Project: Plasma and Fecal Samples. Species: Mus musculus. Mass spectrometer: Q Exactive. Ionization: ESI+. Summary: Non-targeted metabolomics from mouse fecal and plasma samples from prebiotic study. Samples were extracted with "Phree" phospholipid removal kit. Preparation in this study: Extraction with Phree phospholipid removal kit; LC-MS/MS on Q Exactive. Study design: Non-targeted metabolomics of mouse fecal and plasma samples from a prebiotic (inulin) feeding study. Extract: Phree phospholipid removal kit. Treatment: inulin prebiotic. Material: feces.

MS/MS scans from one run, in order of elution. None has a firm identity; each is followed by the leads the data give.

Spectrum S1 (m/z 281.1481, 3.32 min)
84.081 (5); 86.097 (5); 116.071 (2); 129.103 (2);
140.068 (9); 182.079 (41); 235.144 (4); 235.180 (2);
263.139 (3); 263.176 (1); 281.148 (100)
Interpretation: Tentative composition C12H22N2NaO4+. Class: Carboxylic acids and derivatives.
Peaks:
84.081: C5H10N+
86.097: C5H12N+
116.071: C5H10NO2+
129.103: C6H13N2O+
140.068: C5H11NNaO2+
182.079: C7H13NNaO3+
281.148: C12H22N2NaO4+ (precursor)

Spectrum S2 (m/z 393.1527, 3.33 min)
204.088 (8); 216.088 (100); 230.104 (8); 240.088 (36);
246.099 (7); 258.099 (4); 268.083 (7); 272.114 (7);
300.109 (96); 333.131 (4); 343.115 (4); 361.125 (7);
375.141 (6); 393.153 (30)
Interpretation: Tentatively COC(=O)NC(C(=O)OC)C(O)Cc1c(C)nc2n(C)c3nc[nH]c3c(=O)n12 (C16H20N6O6, [M+H]+).
Ranked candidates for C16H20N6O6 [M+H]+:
COC(=O)NC(C(=O)OC)C(O)Cc1c(C)nc2n(C)c3nc[nH]c3c(=O)n12: 0.67
COC(=O)NC(CC(O)c1c(C)nc2n(C)c3nc[nH]c3c(=O)n12)C(=O)OC (in silico): 0.03
not listed: 0.30
Peaks:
216.088: C10H10N5O+
300.109: C14H14N5O3+
361.125: C15H17N6O5+
375.141: C16H19N6O5+
393.153: C16H21N6O6+ (precursor)

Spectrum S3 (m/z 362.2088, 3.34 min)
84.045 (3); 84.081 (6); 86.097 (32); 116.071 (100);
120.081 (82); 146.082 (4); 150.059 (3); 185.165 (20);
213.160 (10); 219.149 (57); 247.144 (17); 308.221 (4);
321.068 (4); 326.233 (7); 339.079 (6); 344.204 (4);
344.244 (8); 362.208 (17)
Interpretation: [M+H]+ of C19H27N3O4; a weak lead is Phe-Val-Pro, CC(C)C(NC(=O)C(N)Cc1ccccc1)C(=O)N1CCCC1C(=O)O or something close to it.
Ranked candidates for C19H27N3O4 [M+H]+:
Phe-Val-Pro, CC(C)C(NC(=O)C(N)Cc1ccccc1)C(=O)N1CCCC1C(=O)O: 0.09
Val-Phe-Pro, CC(C)C(N)C(=O)NC(Cc1ccccc1)C(=O)N1CCCC1C(=O)O: 0.07
not listed: 0.84
Peaks:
84.081: C5H10N+
86.097: C5H12N+
116.071: C5H10NO2+
120.081: C8H10N+
146.082: C6H12NO3+
185.165: C10H21N2O+
213.160: C11H21N2O2+
219.149: C13H19N2O+
247.144: C14H19N2O2+
362.208: C19H28N3O4+ (precursor)

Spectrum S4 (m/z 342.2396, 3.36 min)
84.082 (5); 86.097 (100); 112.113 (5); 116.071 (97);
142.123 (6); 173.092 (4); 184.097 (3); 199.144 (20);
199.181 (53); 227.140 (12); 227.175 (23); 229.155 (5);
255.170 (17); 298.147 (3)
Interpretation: [M+H]+ of C17H31N3O4; a weak lead is Ile-Ile-Pro, CCC(C)C(N)C(=O)NC(C(=O)N1CCCC1C(=O)O)C(C)CC or something close to it.
Ranked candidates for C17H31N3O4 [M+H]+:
Ile-Ile-Pro, CCC(C)C(N)C(=O)NC(C(=O)N1CCCC1C(=O)O)C(C)CC: 0.24
Ile-Leu-Pro, CCC(C)C(N)C(=O)NC(CC(C)C)C(=O)N1CCCC1C(=O)O: 0.08
Leu-Ile-Pro, CCC(C)C(NC(=O)C(N)CC(C)C)C(=O)N1CCCC1C(=O)O: 0.05
Leu-Leu-Pro, CC(C)CC(N)C(=O)NC(CC(C)C)C(=O)N1CCCC1C(=O)O: 0.05
not listed: 0.58
Peaks:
84.082: C5H10N+
86.097: C5H12N+
112.113: C7H14N+
116.071: C5H10NO2+
142.123: C8H16NO+
173.092: C7H13N2O3+
199.144: C10H19N2O2+
199.181: C11H23N2O+
227.140: C11H19N2O3+
227.175: C12H23N2O2+
229.155: C11H21N2O3+
255.170: C13H23N2O3+

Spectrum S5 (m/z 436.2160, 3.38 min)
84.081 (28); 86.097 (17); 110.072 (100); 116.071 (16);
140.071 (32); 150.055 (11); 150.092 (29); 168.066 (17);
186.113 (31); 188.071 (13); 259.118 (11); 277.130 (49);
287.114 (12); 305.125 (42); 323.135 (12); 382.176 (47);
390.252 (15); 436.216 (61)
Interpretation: Small ions: 150.092 C9H12NO+, 140.071 C7H10NO2+, 116.071 C5H10NO2+, 110.072 C5H8N3+, 86.097 C5H12N+, 84.081 C5H10N+. Formula: undetermined. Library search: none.

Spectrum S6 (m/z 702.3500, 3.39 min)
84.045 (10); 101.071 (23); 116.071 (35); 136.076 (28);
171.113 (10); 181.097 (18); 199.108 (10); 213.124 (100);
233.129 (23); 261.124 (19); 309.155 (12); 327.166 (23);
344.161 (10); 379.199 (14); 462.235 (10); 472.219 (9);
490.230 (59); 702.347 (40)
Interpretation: Formula candidates: C41H47F3N3O4+ (100% of fragment height). If right, neutral C41H46F3N3O4, [M+H]+. If C41H47F3N3O4+: main product ions: 472.219 C29H28F2N3O+, 344.161 C18H22N3O4+, 261.124 C14H17N2O3+, 233.129 C13H17N2O2+, 213.124 C10H17N2O3+, 199.108 C9H15N2O3+, 181.097 C9H13N2O2+, 171.113 C8H15N2O2+, 136.076 C8H10NO+, 116.071 C5H10NO2+, 101.071 C4H9N2O+, 84.045 C4H6NO+. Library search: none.

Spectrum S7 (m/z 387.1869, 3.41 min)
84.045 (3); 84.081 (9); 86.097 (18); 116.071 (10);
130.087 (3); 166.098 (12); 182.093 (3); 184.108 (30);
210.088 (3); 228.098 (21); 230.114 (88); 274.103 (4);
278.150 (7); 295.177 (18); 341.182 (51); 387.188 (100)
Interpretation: Tentative composition C16H27N4O7+.
Peaks:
84.081: C5H10N+
86.097: C5H12N+
116.071: C5H10NO2+
166.098: C8H12N3O+
184.108: C8H14N3O2+
228.098: C9H14N3O4+
230.114: C9H16N3O4+
274.103: C10H16N3O6+
278.150: C14H20N3O3+
341.182: C15H25N4O5+
387.188: C16H27N4O7+ (precursor)

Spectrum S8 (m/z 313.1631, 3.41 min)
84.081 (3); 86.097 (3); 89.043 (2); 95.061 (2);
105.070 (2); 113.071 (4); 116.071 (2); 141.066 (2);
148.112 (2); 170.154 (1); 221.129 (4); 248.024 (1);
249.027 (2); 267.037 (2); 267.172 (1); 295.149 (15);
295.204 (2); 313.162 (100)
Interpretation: Small ions: 148.112 C10H14N+, 141.066 C6H9N2O2+, 116.071 C5H10NO2+, 113.071 C5H9N2O+, 105.070 C8H9+, 95.061 C5H7N2+, 86.097 C5H12N+, 84.081 C5H10N+. Formula: undetermined. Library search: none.
